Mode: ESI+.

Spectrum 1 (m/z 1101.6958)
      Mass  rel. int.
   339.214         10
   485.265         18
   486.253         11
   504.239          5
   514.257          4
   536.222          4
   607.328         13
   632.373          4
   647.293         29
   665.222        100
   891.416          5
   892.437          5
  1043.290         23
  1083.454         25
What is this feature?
Tentatively Aureobasidin A, CCC(C)C1NC(=O)C2CCCN2C(=O)C(Cc2ccccc2)N(C)C(=O)C(Cc2ccccc2)NC(=O)C(C(C)C)N(C)C(=O)C(C(C)CC)OC(=O)C(C(C)(C)O)N(C)C(=O)C(CC(C)C)NC(=O)C(C(C)C)N(C)C1=O or a related isomer (C60H92N8O11, [M+H]+). This scan alone may not settle the call. tR 42.1 min. Collision energy 35.
Possible structures for C60H92N8O11 [M+H]+ (probability): Aureobasidin A, CCC(C)C1NC(=O)C2CCCN2C(=O)C(Cc2ccccc2)N(C)C(=O)C(Cc2ccccc2)NC(=O)C(C(C)C)N(C)C(=O)C(C(C)CC)OC(=O)C(C(C)(C)O)N(C)C(=O)C(CC(C)C)NC(=O)C(C(C)C)N(C)C1=O: 0.52; CCC(C)C1OC(=O)C(C(C)(C)O)N(C)C(=O)C(CC(C)C)NC(=O)C(C(C)C)N(C)C(=O)C(CC(C)C)NC(=O)C2CCCN2C(=O)C(Cc2ccccc2)N(C)C(=O)C(Cc2ccccc2)NC(=O)C(C(C)C)N(C)C1=O: 0.09; CCC(C)C1NC(=O)C2CCCN2C(=O)C(Cc2ccccc2)N(C)C(=O)C(Cc2ccccc2)NC(=O)C(C(C)C)N(C)C(=O)C(C(C)CC)OC(=O)C(C(O)CC)N(C)C(=O)C(CC(C)C)NC(=O)C(C(C)C)N(C)C1=O: 0.04; CCC(C)C1N=C(O)C2CCCN2C(=O)C(C(O)c2ccccc2)N(C)C(=O)C(Cc2ccccc2)N=C(O)C(C(C)C)N(C)C(=O)C(C(C)CC)OC(=O)C(C(C)C)N(C)C(=O)C(CC(C)C)N=C(O)C(C(C)C)N(C)C1=O: 0.03; CCC(C)C1NC(=O)C2CCCN2C(=O)C(Cc2ccccc2)N(C)C(=O)C(Cc2ccccc2)NC(=O)C(C(C)C)N(C)C(=O)C(C(C)CC)OC(=O)C(C(C)CO)N(C)C(=O)C(CC(C)C)NC(=O)C(C(C)C)N(C)C1=O: 0.03; something else: 0.29
Peak assignments: 665.222 = C31H33N6O11+

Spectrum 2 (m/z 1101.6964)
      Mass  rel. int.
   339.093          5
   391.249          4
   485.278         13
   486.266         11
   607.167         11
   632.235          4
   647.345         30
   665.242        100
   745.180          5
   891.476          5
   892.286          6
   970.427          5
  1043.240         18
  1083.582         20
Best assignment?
Tentatively Aureobasidin A, CCC(C)C1NC(=O)C2CCCN2C(=O)C(Cc2ccccc2)N(C)C(=O)C(Cc2ccccc2)NC(=O)C(C(C)C)N(C)C(=O)C(C(C)CC)OC(=O)C(C(C)(C)O)N(C)C(=O)C(CC(C)C)NC(=O)C(C(C)C)N(C)C1=O or a related isomer (C60H92N8O11, [M+H]+). tR 42.1 min. Collision energy 35.
Possible structures for C60H92N8O11 [M+H]+ (probability): Aureobasidin A, CCC(C)C1NC(=O)C2CCCN2C(=O)C(Cc2ccccc2)N(C)C(=O)C(Cc2ccccc2)NC(=O)C(C(C)C)N(C)C(=O)C(C(C)CC)OC(=O)C(C(C)(C)O)N(C)C(=O)C(CC(C)C)NC(=O)C(C(C)C)N(C)C1=O: 0.54; something else: 0.46
Peak assignments: 607.167 = C29H27N4O11+; 665.242 = C33H37N4O11+

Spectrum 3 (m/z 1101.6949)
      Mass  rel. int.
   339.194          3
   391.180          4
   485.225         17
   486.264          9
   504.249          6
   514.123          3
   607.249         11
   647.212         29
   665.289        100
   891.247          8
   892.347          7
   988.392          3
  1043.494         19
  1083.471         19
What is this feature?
Tentatively Aureobasidin A, CCC(C)C1NC(=O)C2CCCN2C(=O)C(Cc2ccccc2)N(C)C(=O)C(Cc2ccccc2)NC(=O)C(C(C)C)N(C)C(=O)C(C(C)CC)OC(=O)C(C(C)(C)O)N(C)C(=O)C(CC(C)C)NC(=O)C(C(C)C)N(C)C1=O or a related isomer (C60H92N8O11, [M+H]+). This scan alone may not settle the call. tR 42.2 min. Collision energy 35.
Possible structures for C60H92N8O11 [M+H]+ (probability): Aureobasidin A, CCC(C)C1NC(=O)C2CCCN2C(=O)C(Cc2ccccc2)N(C)C(=O)C(Cc2ccccc2)NC(=O)C(C(C)C)N(C)C(=O)C(C(C)CC)OC(=O)C(C(C)(C)O)N(C)C(=O)C(CC(C)C)NC(=O)C(C(C)C)N(C)C1=O: 0.52; CCC(C)C1OC(=O)C(C(C)(C)O)N(C)C(=O)C(CC(C)C)NC(=O)C(C(C)C)N(C)C(=O)C(CC(C)C)NC(=O)C2CCCN2C(=O)C(Cc2ccccc2)N(C)C(=O)C(Cc2ccccc2)NC(=O)C(C(C)C)N(C)C1=O: 0.09; CCC(C)C1NC(=O)C2CCCN2C(=O)C(Cc2ccccc2)N(C)C(=O)C(Cc2ccccc2)NC(=O)C(C(C)C)N(C)C(=O)C(C(C)CC)OC(=O)C(C(O)CC)N(C)C(=O)C(CC(C)C)NC(=O)C(C(C)C)N(C)C1=O: 0.04; CCC(C)C1N=C(O)C2CCCN2C(=O)C(C(O)c2ccccc2)N(C)C(=O)C(Cc2ccccc2)N=C(O)C(C(C)C)N(C)C(=O)C(C(C)CC)OC(=O)C(C(C)C)N(C)C(=O)C(CC(C)C)N=C(O)C(C(C)C)N(C)C1=O: 0.03; CCC(C)C1NC(=O)C2CCCN2C(=O)C(Cc2ccccc2)N(C)C(=O)C(Cc2ccccc2)NC(=O)C(C(C)C)N(C)C(=O)C(C(C)CC)OC(=O)C(C(C)CO)N(C)C(=O)C(CC(C)C)NC(=O)C(C(C)C)N(C)C1=O: 0.03; something else: 0.29
Peak assignments: 647.212 = C31H31N6O10+

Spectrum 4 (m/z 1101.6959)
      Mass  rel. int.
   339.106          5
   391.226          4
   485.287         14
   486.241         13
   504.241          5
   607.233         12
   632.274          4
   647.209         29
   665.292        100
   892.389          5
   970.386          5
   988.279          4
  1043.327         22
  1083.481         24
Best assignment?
Tentatively Aureobasidin A, CCC(C)C1NC(=O)C2CCCN2C(=O)C(Cc2ccccc2)N(C)C(=O)C(Cc2ccccc2)NC(=O)C(C(C)C)N(C)C(=O)C(C(C)CC)OC(=O)C(C(C)(C)O)N(C)C(=O)C(CC(C)C)NC(=O)C(C(C)C)N(C)C1=O or a related isomer (C60H92N8O11, [M+H]+). This scan alone may not settle the call. tR 42.2 min. Collision energy 35.
Possible structures for C60H92N8O11 [M+H]+ (probability): Aureobasidin A, CCC(C)C1NC(=O)C2CCCN2C(=O)C(Cc2ccccc2)N(C)C(=O)C(Cc2ccccc2)NC(=O)C(C(C)C)N(C)C(=O)C(C(C)CC)OC(=O)C(C(C)(C)O)N(C)C(=O)C(CC(C)C)NC(=O)C(C(C)C)N(C)C1=O: 0.52; something else: 0.48
Peak assignments: 647.209 = C31H31N6O10+

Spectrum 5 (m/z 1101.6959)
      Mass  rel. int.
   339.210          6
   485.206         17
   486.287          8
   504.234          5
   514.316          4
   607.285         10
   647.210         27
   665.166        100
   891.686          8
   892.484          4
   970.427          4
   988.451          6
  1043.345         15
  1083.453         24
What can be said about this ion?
Ion formula probably C60H93N8O11+. This scan alone may not settle the call. Much of the strong signal is not assigned to this ion. tR 42.2 min. Collision energy 35.

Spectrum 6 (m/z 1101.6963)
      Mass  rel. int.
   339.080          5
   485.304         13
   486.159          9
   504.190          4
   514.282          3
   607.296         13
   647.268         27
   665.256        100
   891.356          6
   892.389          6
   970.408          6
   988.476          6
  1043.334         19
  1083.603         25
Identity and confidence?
Tentatively Aureobasidin A, CCC(C)C1NC(=O)C2CCCN2C(=O)C(Cc2ccccc2)N(C)C(=O)C(Cc2ccccc2)NC(=O)C(C(C)C)N(C)C(=O)C(C(C)CC)OC(=O)C(C(C)(C)O)N(C)C(=O)C(CC(C)C)NC(=O)C(C(C)C)N(C)C1=O or a related isomer (C60H92N8O11, [M+H]+). tR 42.3 min. Collision energy 35.
Possible structures for C60H92N8O11 [M+H]+ (probability): Aureobasidin A, CCC(C)C1NC(=O)C2CCCN2C(=O)C(Cc2ccccc2)N(C)C(=O)C(Cc2ccccc2)NC(=O)C(C(C)C)N(C)C(=O)C(C(C)CC)OC(=O)C(C(C)(C)O)N(C)C(=O)C(CC(C)C)NC(=O)C(C(C)C)N(C)C1=O: 0.56; something else: 0.44
Peak assignments: 665.256 = C32H37N6O10+

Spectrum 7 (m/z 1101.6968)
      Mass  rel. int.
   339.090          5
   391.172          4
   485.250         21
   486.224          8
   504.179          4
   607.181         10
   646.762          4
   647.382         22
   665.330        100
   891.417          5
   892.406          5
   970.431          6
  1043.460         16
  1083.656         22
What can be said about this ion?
Tentatively Aureobasidin A, CCC(C)C1NC(=O)C2CCCN2C(=O)C(Cc2ccccc2)N(C)C(=O)C(Cc2ccccc2)NC(=O)C(C(C)C)N(C)C(=O)C(C(C)CC)OC(=O)C(C(C)(C)O)N(C)C(=O)C(CC(C)C)NC(=O)C(C(C)C)N(C)C1=O or a related isomer (C60H92N8O11, [M+H]+). This scan alone may not settle the call. tR 42.3 min. Collision energy 35.
Possible structures for C60H92N8O11 [M+H]+ (probability): Aureobasidin A, CCC(C)C1NC(=O)C2CCCN2C(=O)C(Cc2ccccc2)N(C)C(=O)C(Cc2ccccc2)NC(=O)C(C(C)C)N(C)C(=O)C(C(C)CC)OC(=O)C(C(C)(C)O)N(C)C(=O)C(CC(C)C)NC(=O)C(C(C)C)N(C)C1=O: 0.52; something else: 0.48
Peak assignments: 607.181 = C28H27N6O10+

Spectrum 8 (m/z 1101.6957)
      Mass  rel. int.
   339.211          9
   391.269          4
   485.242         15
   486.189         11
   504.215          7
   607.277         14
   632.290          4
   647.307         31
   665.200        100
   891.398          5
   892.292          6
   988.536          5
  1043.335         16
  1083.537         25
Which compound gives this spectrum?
Tentatively Aureobasidin A, CCC(C)C1NC(=O)C2CCCN2C(=O)C(Cc2ccccc2)N(C)C(=O)C(Cc2ccccc2)NC(=O)C(C(C)C)N(C)C(=O)C(C(C)CC)OC(=O)C(C(C)(C)O)N(C)C(=O)C(CC(C)C)NC(=O)C(C(C)C)N(C)C1=O or a related isomer (C60H92N8O11, [M+H]+). This scan alone may not settle the call. tR 42.4 min. Collision energy 35.
Possible structures for C60H92N8O11 [M+H]+ (probability): Aureobasidin A, CCC(C)C1NC(=O)C2CCCN2C(=O)C(Cc2ccccc2)N(C)C(=O)C(Cc2ccccc2)NC(=O)C(C(C)C)N(C)C(=O)C(C(C)CC)OC(=O)C(C(C)(C)O)N(C)C(=O)C(CC(C)C)NC(=O)C(C(C)C)N(C)C1=O: 0.52; something else: 0.48
Peak assignments: 665.200 = C29H29N8O11+

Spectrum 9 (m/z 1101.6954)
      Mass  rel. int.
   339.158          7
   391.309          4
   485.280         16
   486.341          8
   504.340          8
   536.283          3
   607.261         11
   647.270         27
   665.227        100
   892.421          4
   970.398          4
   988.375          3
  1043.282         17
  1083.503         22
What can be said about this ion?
Tentatively Aureobasidin A, CCC(C)C1NC(=O)C2CCCN2C(=O)C(Cc2ccccc2)N(C)C(=O)C(Cc2ccccc2)NC(=O)C(C(C)C)N(C)C(=O)C(C(C)CC)OC(=O)C(C(C)(C)O)N(C)C(=O)C(CC(C)C)NC(=O)C(C(C)C)N(C)C1=O or a related isomer (C60H92N8O11, [M+H]+). This scan alone may not settle the call. tR 42.4 min. Collision energy 35.
Possible structures for C60H92N8O11 [M+H]+ (probability): Aureobasidin A, CCC(C)C1NC(=O)C2CCCN2C(=O)C(Cc2ccccc2)N(C)C(=O)C(Cc2ccccc2)NC(=O)C(C(C)C)N(C)C(=O)C(C(C)CC)OC(=O)C(C(C)(C)O)N(C)C(=O)C(CC(C)C)NC(=O)C(C(C)C)N(C)C1=O: 0.52; something else: 0.48
Peak assignments: 665.227 = C30H33N8O10+

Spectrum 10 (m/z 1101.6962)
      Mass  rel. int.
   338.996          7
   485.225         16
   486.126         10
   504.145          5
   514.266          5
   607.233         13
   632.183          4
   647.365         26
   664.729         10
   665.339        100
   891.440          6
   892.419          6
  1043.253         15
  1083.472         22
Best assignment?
Tentatively Aureobasidin A, CCC(C)C1NC(=O)C2CCCN2C(=O)C(Cc2ccccc2)N(C)C(=O)C(Cc2ccccc2)NC(=O)C(C(C)C)N(C)C(=O)C(C(C)CC)OC(=O)C(C(C)(C)O)N(C)C(=O)C(CC(C)C)NC(=O)C(C(C)C)N(C)C1=O or a related isomer (C60H92N8O11, [M+H]+). This scan alone may not settle the call. tR 42.4 min. Collision energy 35.
Possible structures for C60H92N8O11 [M+H]+ (probability): Aureobasidin A, CCC(C)C1NC(=O)C2CCCN2C(=O)C(Cc2ccccc2)N(C)C(=O)C(Cc2ccccc2)NC(=O)C(C(C)C)N(C)C(=O)C(C(C)CC)OC(=O)C(C(C)(C)O)N(C)C(=O)C(CC(C)C)NC(=O)C(C(C)C)N(C)C1=O: 0.52; something else: 0.48
Peak assignments: 632.183 = C32H30N3O11+

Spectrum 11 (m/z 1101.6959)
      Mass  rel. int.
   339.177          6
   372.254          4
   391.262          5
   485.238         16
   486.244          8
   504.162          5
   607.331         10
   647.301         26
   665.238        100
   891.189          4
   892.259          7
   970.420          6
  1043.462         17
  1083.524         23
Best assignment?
Tentatively Aureobasidin A, CCC(C)C1NC(=O)C2CCCN2C(=O)C(Cc2ccccc2)N(C)C(=O)C(Cc2ccccc2)NC(=O)C(C(C)C)N(C)C(=O)C(C(C)CC)OC(=O)C(C(C)(C)O)N(C)C(=O)C(CC(C)C)NC(=O)C(C(C)C)N(C)C1=O or a related isomer (C60H92N8O11, [M+H]+). This scan alone may not settle the call. tR 42.5 min. Collision energy 35.
Possible structures for C60H92N8O11 [M+H]+ (probability): Aureobasidin A, CCC(C)C1NC(=O)C2CCCN2C(=O)C(Cc2ccccc2)N(C)C(=O)C(Cc2ccccc2)NC(=O)C(C(C)C)N(C)C(=O)C(C(C)CC)OC(=O)C(C(C)(C)O)N(C)C(=O)C(CC(C)C)NC(=O)C(C(C)C)N(C)C1=O: 0.52; something else: 0.48
Peak assignments: 665.238 = C30H33N8O10+

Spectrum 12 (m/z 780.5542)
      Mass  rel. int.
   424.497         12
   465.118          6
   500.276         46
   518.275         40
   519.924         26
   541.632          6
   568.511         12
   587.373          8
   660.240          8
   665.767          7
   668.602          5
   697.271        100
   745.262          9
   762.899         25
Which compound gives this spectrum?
Ion formula probably C44H79NO8P+. Much of the strong signal is not assigned to this ion. tR 42.6 min. Collision energy 35.

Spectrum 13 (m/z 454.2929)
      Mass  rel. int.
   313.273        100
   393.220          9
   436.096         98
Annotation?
Ion formula probably C21H45NO7P+. Class: Glycerophospholipids. tR 42.6 min. Collision energy 35.
Peak assignments: 313.273 = C19H37O3+

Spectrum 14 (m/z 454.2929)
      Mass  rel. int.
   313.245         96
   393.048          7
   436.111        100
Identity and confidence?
Ion formula probably C21H45NO7P+. This scan alone may not settle the call. Much of the strong signal is not assigned to this ion. tR 42.7 min. Collision energy 35.

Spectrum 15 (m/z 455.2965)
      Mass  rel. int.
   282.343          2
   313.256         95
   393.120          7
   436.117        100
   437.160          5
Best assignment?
Ion formula probably C21H45NO7P+. The selected precursor is its M+1 isotope peak. tR 42.7 min. Collision energy 35.

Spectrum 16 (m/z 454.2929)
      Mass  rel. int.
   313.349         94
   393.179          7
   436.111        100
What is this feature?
Ion formula probably C21H45NO7P+. This scan alone may not settle the call. Much of the strong signal is not assigned to this ion. tR 42.7 min. Collision energy 35.

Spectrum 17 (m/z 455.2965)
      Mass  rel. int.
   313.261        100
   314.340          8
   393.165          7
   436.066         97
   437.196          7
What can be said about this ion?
A weak lead: LPE 16:0, C21H44NO7P, [M+H]+. The selected precursor is its M+1 isotope peak. tR 42.7 min. Collision energy 35.

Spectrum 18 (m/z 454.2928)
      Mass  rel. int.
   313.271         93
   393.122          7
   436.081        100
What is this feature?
Ion formula probably C21H45NO7P+. This scan alone may not settle the call. Much of the strong signal is not assigned to this ion. tR 42.7 min. Collision energy 35.

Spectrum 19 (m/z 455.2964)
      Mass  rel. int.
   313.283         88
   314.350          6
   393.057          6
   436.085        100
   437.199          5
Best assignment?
Ion formula probably C21H45NO7P+. The selected precursor is its M+1 isotope peak. tR 42.7 min. Collision energy 35.

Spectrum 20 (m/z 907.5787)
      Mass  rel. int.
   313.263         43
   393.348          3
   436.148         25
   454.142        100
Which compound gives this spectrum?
Ion formula probably C42H89N2O14P2+. This ion alone may not settle the call. tR 42.8 min. Collision energy 35.

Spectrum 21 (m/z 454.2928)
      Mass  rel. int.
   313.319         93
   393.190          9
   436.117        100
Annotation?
Ion formula probably C21H45NO7P+. This scan alone may not settle the call. Much of the strong signal is not assigned to this ion. tR 42.8 min. Collision energy 35.

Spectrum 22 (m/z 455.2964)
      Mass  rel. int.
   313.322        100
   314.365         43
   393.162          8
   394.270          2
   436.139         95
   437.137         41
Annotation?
Ion formula probably C21H45NO7P+. The selected precursor is its M+1 isotope peak. tR 42.8 min. Collision energy 35.

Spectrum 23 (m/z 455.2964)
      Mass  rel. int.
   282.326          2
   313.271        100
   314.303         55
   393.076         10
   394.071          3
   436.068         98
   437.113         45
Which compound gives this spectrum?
A weak lead: LPE 16:0, C21H44NO7P, [M+H]+. The selected precursor is its M+1 isotope peak. tR 42.8 min. Collision energy 35.

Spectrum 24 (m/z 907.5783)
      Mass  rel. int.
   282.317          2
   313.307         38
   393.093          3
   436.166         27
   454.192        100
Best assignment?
Ion formula probably C42H89N2O14P2+. This ion alone may not settle the call. tR 42.8 min. Collision energy 35.

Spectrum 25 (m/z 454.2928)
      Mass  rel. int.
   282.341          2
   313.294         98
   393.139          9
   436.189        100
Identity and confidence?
Ion formula probably C21H45NO7P+. This scan alone may not settle the call. Much of the strong signal is not assigned to this ion. tR 42.8 min. Collision energy 35.

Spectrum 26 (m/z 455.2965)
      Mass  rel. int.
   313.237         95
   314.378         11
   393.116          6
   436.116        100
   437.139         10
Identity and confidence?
Ion formula probably C21H45NO7P+. The selected precursor is its M+1 isotope peak. tR 42.8 min. Collision energy 35.

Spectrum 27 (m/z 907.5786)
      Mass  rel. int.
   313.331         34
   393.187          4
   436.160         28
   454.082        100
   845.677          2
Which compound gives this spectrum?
Ion formula probably C42H89N2O14P2+. This ion alone may not settle the call. tR 42.8 min. Collision energy 35.

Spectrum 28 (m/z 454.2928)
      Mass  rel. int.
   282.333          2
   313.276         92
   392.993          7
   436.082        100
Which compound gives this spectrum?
Ion formula probably C21H45NO7P+. Much of the strong signal is not assigned to this ion. tR 42.9 min. Collision energy 35.

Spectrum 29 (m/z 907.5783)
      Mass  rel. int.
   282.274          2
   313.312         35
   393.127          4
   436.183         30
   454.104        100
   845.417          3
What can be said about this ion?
Ion formula probably C42H89N2O14P2+. This ion alone may not settle the call. tR 42.9 min. Collision energy 35.

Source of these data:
Species named by the depositors: Spinacia oleracea
Instrument: LTQ-FT (Thermo Fisher Scientific)
Sample: organism: Spinacia oleracea; treatment: no film; cultivar: Wasesaradaakari; tissue: leaf
